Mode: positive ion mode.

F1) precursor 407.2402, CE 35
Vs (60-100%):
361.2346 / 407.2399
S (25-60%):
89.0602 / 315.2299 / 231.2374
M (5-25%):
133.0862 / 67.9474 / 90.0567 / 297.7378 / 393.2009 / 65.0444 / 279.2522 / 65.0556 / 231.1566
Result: Neutral losses: CH2O2 to 361.2346. Small ions: 133.0862 C6H13O3+, 89.0602 C4H9O2+. Often a marker: 133.0862 (polyethylene glycol unit), 89.0602 (polyethylene glycol unit); isomers are possible.

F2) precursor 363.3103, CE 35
Vs (60-100%):
89.0602
S (25-60%):
57.0706 [C4H9+] / 71.0862 [C5H11+] / 133.0861
M (5-25%):
85.1018 [C6H13+] / 232.1436 / 90.9771 / 233.1462 / 107.0709 [C4H11O3+] / 233.1380 / 73.0659 [C4H9O+] / 151.0965 [C6H15O4+] / 195.1228 [C8H19O5+] / 233.0955
Result: [M+H]+ of C20H42O5; probably 3,6,9,12-Tetraoxatetracosan-1-ol, CCCCCCCCCCCCOCCOCCOCCOCCO or a near isomer. Class: Organooxygen compounds.
Chance of each structure for C20H42O5 [M+H]+: 84% 3,6,9,12-Tetraoxatetracosan-1-ol, CCCCCCCCCCCCOCCOCCOCCOCCO | 16% not listed

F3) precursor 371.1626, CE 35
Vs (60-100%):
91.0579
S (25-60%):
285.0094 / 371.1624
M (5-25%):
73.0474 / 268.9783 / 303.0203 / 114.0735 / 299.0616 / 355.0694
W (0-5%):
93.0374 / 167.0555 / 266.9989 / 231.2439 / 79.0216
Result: Reads as siloxane background ion.

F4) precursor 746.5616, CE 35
Vs (60-100%):
89.0606 [C4H9O2+]
S (25-60%):
133.0858 [C6H13O3+]
M (5-25%):
190.0128 / 605.5386 / 266.7603 / 259.1344 / 244.2207 / 216.9161
Result: Tentative composition C37H80NO13+.

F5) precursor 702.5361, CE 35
Vs (60-100%):
89.0602 [C4H9O2+]
S (25-60%):
133.0859 [C6H13O3+]
M (5-25%):
87.0447 [C4H7O2+] / 233.8714 / 177.1125 [C8H17O4+] / 233.0132 / 431.0693 / 184.0276 / 112.0688 / 411.2731 / 379.2231 / 316.8388 / 61.9078 / 278.0681
Result: Likely formula C35H72O12 ([M+NH4]+, ion C35H76NO12+). Class: Organooxygen compounds.
Chance of each structure for C35H72O12 [M+NH4]+: 10% CCCCCCCCCCCCCOCCOCCOCCOCCOCCOCCOCCOCCOCCOCCOCCO | 90% not listed

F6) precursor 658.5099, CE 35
Vs (60-100%):
89.0602 [C4H9O2+]
S (25-60%):
133.0859 [C6H13O3+]
M (5-25%):
177.1122 [C8H17O4+] / 87.0446 [C4H7O2+] / 233.1876 / 232.9492 / 232.8726
W (0-5%):
232.9198 / 232.9426 / 71.9006 / 71.0861 / 107.0707 / 445.2345 / 71.9052
Result: Tentative composition C33H72NO11+. This spectrum alone may not be enough to confirm it.
Chance of each structure for C33H68O11 [M+NH4]+: 14% C13-Alcohol-10-ethoxylate, CCCCCCCCCCCCCOCCOCCOCCOCCOCCOCCOCCOCCOCCOCCO | 86% not listed

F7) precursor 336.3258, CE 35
Vs (60-100%):
95.0860 [C7H11+] / 81.0703 [C6H9+] / 97.1016 [C7H13+] / 69.0705 [C5H9+] / 109.1014 [C8H13+] / 83.0860 [C6H11+]
S (25-60%):
319.2991 [C22H39O+ (loss of NH3)] / 121.1016 [C9H13+] / 123.1171 [C9H15+] / 301.2887 [C22H37+ (loss of H2O + NH3)] / 336.3267 [C22H42NO+ (precursor)] / 67.0550 [C5H7+] / 135.1168 [C10H15+] / 93.0705 [C7H9+]
Result: A weak lead: FA 22:2 amide, C22H41NO, [M+H]+.
